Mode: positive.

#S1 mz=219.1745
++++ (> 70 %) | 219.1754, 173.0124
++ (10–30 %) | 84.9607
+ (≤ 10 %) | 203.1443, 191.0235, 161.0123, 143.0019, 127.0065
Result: Best ion formula, uncertain: C15H23O+. The call may need more than this one scan. Some main peaks are unassigned, so the spectrum may be mixed. It comes off at 7 s.

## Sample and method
Acquired on: TripleTOF 5600
This injection: run type: blank; method: TripleTOF 5600+ positive, Phenyl-Hexyl nanoLC
Title: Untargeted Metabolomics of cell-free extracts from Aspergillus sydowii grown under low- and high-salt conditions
